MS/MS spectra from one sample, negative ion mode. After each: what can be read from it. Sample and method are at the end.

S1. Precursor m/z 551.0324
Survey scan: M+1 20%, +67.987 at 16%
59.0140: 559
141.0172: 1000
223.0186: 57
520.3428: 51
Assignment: Reads as salt cluster ion (C14H21O14Na6-). RT = 9.4 min CE 77.

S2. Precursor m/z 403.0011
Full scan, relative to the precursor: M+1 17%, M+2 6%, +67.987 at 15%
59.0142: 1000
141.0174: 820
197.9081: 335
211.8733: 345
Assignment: Reads as salt cluster ion (C10H15O10Na3K-). RT = 9.5 min CE 77.

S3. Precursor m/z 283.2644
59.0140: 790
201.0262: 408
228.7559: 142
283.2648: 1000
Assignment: Likely formula C18H36O2 ([M-H]-, ion C18H35O2-). The spectrum may be mixed. RT = 9.5 min CE 77.
Assigned peaks: m/z 283.2648 C18H35O2- (precursor); m/z 59.0140 C2H3O2-
Structure candidates for C18H36O2 [M-H]-, most likely first: Palmityl acetate, CCCCCCCCCCCCCCCCOC(C)=O, p=34%; none of these, p=66%

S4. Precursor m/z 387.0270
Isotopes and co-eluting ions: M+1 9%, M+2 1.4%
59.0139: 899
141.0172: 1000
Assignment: Reads as salt cluster ion (C10H15O10Na4-). RT = 9.4 min CE 77.

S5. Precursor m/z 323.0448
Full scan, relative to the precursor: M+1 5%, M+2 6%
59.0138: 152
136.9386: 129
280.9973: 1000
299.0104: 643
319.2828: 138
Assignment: Mass differences fit C3H6 to 280.9973. RT = 9.5 min CE 77.

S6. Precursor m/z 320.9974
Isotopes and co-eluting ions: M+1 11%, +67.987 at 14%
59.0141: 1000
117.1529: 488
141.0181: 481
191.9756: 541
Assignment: Reads as salt cluster ion (C8H12O8Na2K-). This scan alone may not settle the call. RT = 9.4 min CE 77.

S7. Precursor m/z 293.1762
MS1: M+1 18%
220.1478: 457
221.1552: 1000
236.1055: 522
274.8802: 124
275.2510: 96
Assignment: Tentative formulas, best first: C17H25O4- 0.88. RT = 9.5 min CE 77.

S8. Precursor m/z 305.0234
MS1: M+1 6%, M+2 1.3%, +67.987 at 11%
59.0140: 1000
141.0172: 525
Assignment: Reads as salt cluster ion (C8H12O8Na3-). This scan alone may not settle the call. RT = 9.4 min CE 77.

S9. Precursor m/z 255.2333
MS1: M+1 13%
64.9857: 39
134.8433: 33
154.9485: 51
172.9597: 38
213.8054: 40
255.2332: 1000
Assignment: The ion is C16H31O2-. RT = 9.4 min CE 77.

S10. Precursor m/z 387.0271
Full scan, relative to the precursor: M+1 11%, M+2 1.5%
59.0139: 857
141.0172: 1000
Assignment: Reads as salt cluster ion (C10H15O10Na4-). This scan alone may not settle the call. RT = 9.5 min CE 77.

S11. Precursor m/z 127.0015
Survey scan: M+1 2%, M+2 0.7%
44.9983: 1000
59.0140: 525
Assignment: Reads as salt cluster ion (C3H4O4Na-). This scan alone may not settle the call. RT = 9.5 min CE 77.

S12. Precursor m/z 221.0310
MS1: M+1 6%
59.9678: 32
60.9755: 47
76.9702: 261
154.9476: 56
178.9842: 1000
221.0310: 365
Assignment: Likely inorganic or metal-containing ion. RT = 9.5 min CE 77.

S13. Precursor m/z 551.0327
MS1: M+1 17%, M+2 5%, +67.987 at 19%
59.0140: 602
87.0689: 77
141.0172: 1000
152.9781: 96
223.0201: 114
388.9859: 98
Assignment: Reads as salt cluster ion (C14H21O14Na6-). RT = 9.5 min CE 77.

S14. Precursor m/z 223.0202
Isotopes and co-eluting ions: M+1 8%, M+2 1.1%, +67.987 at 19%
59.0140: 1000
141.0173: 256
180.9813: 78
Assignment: Reads as salt cluster ion (C6H9O6Na2-). RT = 9.5 min CE 77.

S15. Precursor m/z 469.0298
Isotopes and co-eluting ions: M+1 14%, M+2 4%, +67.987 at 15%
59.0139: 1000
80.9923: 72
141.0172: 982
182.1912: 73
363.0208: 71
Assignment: Reads as salt cluster ion (C12H18O12Na5-). This scan alone may not settle the call. RT = 9.5 min CE 77.

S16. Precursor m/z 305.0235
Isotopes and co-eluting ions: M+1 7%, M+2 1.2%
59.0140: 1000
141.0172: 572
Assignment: Reads as salt cluster ion (C8H12O8Na3-). RT = 9.5 min CE 77.

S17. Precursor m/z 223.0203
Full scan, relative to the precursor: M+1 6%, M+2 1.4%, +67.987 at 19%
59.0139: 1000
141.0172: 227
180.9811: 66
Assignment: Reads as salt cluster ion (C6H9O6Na2-). RT = 9.4 min CE 77.

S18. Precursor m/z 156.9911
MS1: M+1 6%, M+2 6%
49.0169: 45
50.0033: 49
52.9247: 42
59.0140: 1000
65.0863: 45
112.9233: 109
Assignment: Mass differences fit H3PO4 to 59.0140. RT = 9.5 min CE 77.

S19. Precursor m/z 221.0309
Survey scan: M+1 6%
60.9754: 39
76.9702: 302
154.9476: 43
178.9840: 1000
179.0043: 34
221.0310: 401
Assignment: Likely inorganic or metal-containing ion. RT = 9.5 min CE 77.

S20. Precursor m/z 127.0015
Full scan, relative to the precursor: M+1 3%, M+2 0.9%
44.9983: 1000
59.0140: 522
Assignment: Reads as salt cluster ion (C3H4O4Na-). RT = 9.4 min CE 77.

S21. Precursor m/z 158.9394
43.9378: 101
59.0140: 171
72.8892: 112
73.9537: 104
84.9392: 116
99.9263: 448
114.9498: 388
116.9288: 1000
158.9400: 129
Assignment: Likely inorganic or metal-containing ion. RT = 9.5 min CE 77.

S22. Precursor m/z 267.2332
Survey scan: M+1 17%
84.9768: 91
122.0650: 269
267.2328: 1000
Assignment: Tentative composition C17H31O2-. This scan alone may not settle the call. RT = 9.5 min CE 77.

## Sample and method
Source: Escherichia coli
Instrument: Thermo Orbitrap Exploris 240
Sample: material: bacterial cell pellet; dose: 4x MIC; strain: clinical isolate; time: 4 h
Data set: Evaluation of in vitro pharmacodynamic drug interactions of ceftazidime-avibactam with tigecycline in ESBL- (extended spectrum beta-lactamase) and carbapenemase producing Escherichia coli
